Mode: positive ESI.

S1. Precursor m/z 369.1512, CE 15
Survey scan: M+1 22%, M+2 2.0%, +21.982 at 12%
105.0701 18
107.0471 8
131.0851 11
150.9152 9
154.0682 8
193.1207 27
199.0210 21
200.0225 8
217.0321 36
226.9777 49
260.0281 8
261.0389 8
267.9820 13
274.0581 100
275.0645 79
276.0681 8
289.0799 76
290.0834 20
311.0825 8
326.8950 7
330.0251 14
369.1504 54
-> Best ion formula, uncertain: C16H26NaO8+. This scan alone may not settle the call. Much of the strong signal is not assigned to this ion. RT 5.1 min.

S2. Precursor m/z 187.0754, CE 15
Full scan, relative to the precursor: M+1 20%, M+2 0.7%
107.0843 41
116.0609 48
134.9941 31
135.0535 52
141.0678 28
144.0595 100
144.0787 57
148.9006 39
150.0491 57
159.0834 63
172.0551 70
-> Best ion formula, uncertain: C12H11O2+. Much of the strong signal is not assigned to this ion. RT 5.3 min.

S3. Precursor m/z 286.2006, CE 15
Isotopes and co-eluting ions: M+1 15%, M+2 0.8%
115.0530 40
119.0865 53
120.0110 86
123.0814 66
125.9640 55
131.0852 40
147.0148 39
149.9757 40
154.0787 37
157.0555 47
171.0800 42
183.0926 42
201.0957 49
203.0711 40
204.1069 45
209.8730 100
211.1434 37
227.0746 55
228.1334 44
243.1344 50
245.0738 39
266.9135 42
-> Best ion formula, uncertain: C15H28NO4+. This scan alone may not settle the call. Much of the strong signal is not assigned to this ion. RT 5.7 min.

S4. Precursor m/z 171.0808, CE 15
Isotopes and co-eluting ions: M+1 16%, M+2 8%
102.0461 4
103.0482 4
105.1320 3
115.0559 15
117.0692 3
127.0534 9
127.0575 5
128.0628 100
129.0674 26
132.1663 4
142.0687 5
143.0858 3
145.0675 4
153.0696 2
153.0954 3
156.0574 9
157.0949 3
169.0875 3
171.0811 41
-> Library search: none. Tentative formulas, best first: C12H11O+ (44% of fragment height). RT 5.8 min.

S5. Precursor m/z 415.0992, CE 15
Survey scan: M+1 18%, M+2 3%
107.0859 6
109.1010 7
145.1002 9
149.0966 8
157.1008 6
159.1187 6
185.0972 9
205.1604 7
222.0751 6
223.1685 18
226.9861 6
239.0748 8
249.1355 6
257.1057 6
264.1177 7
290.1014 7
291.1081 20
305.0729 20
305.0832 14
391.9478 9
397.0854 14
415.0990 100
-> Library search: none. Tentative formulas, best first: C17H23N2O6S2+ (85% of fragment height). By mass alone: 107.0859 C8H11+. RT 6.4 min.

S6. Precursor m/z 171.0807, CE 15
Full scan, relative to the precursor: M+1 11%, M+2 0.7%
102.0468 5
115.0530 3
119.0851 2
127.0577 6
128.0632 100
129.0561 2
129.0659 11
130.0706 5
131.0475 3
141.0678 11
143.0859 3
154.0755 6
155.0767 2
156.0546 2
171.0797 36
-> Best ion formula, uncertain: C12H11O+. This spectrum alone may not be enough to confirm it. Estimated probability 0.75. RT 6.4 min.

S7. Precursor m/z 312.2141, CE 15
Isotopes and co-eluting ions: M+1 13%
100.1340 17
105.0704 29 C8H9+
107.0493 19 C7H7O+
107.0825 13
107.0889 9
109.1023 63 C8H13+
119.0896 12
121.0088 21
123.1155 27 C9H15+ loss of C8H15NO4
131.0855 9 C10H11+ loss of C7H19NO4
133.1006 17 C10H13+ loss of C7H17NO4
144.1016 96 C7H14NO2+ loss of C10H16O2
145.1076 9
147.0813 9 C10H11O+ loss of C7H19NO3
151.1109 35 C10H15O+ loss of C7H15NO3
169.1228 11 C10H17O2+ loss of C7H13NO2
180.8313 11
183.1087 9
212.7601 9
239.0920 8
253.1427 34 C14H21O4+ loss of C3H9N
312.2150 100 C17H30NO4+ (precursor)
-> Best ion formula, uncertain: C17H30NO4+. This scan alone may not settle the call. Estimated probability 0.81. RT 6.5 min.

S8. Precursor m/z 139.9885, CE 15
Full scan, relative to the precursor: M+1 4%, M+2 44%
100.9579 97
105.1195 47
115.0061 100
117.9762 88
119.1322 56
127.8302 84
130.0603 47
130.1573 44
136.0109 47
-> Likely inorganic or metal-containing ion. This scan alone may not settle the call. Estimated probability 0.78. RT 7.7 min.

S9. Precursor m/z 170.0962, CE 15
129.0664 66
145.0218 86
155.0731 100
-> Best ion formula, uncertain: C12H12N+. Much of the strong signal is not assigned to this ion. The spectrum may be mixed. RT 8.0 min.

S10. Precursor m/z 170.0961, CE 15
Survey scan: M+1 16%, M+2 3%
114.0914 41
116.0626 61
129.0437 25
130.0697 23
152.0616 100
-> Best ion formula, uncertain: C12H12N+. Estimated probability 0.84. RT 8.7 min.

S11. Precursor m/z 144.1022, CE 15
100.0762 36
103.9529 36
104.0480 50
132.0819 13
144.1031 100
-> Best ion formula, uncertain: C7H14NO2+. The spectrum may be mixed. RT 9.3 min.

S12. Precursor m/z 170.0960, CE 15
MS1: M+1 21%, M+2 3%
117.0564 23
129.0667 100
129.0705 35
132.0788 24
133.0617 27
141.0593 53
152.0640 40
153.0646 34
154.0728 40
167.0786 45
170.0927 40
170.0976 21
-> Best ion formula, uncertain: C12H12N+. This scan alone may not settle the call. Much of the strong signal is not assigned to this ion. RT 9.4 min.

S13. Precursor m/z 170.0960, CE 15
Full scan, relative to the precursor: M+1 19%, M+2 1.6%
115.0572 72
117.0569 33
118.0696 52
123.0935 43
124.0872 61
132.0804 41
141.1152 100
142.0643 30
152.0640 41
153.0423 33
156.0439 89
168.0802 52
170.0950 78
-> Ion formula C12H12N+; adduct and structure open. This scan alone may not settle the call. Much of the strong signal is not assigned to this ion. RT 9.9 min.

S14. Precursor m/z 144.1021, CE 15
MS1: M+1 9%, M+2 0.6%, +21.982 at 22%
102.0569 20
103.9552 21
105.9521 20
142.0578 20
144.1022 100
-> Best ion formula, uncertain: C7H14NO2+. RT 9.9 min.

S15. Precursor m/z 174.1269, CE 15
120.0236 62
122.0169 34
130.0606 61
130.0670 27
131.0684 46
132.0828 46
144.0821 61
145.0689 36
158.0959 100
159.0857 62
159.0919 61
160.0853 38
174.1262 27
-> Best ion formula, uncertain: C12H16N+. Much of the strong signal is not assigned to this ion. The spectrum may be mixed. RT 10.1 min.

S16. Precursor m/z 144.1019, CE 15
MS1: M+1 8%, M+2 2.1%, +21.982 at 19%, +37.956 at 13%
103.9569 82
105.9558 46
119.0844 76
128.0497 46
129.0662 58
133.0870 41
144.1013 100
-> Best ion formula, uncertain: C7H14NO2+. Much of the strong signal is not assigned to this ion. RT 10.1 min.

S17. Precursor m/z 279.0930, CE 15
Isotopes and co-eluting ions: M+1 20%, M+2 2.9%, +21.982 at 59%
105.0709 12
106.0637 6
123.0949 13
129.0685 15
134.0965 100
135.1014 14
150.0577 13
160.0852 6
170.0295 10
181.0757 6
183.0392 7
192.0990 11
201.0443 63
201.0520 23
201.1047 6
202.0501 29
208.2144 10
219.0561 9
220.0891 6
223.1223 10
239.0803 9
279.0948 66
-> Ion formula C18H16OP+; adduct and structure open. This scan alone may not settle the call. Much of the strong signal is not assigned to this ion. RT 10.6 min.

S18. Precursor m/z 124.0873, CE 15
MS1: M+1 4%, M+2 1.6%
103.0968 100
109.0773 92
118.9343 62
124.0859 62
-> Best ion formula, uncertain: C6H10N3+. This scan alone may not settle the call. RT 10.7 min.

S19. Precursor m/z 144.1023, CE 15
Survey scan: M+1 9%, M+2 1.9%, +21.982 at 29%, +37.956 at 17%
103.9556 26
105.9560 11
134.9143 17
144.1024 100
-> Best ion formula, uncertain: C7H14NO2+. This scan alone may not settle the call. RT 10.7 min.

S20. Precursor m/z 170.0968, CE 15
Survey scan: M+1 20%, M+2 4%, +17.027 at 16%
107.0734 24
115.0530 21 C9H7+ loss of C3H5N
118.0650 23 C8H8N+ loss of C4H4
128.0637 28
129.0660 12
132.0677 16
132.0798 25 C9H10N+ loss of C3H2
135.0142 17
143.0755 18
153.0710 13 C12H9+ loss of NH3
168.0758 12
170.0971 100 C12H12N+ (precursor)
-> Ion formula C12H12N+; adduct and structure open. Estimated probability 0.95. RT 10.7 min.

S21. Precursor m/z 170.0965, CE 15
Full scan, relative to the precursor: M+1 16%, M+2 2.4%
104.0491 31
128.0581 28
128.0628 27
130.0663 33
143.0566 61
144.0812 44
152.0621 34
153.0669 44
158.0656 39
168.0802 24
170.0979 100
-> Best ion formula, uncertain: C12H12N+. RT 10.9 min.

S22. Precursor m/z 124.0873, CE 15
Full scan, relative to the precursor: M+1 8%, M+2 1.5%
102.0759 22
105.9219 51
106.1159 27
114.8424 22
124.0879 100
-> Ion formula C6H10N3+; adduct and structure open. This scan alone may not settle the call. Much of the strong signal is not assigned to this ion. RT 11.2 min.

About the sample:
Mass spectrometer: Waters SYNAPT G2-S
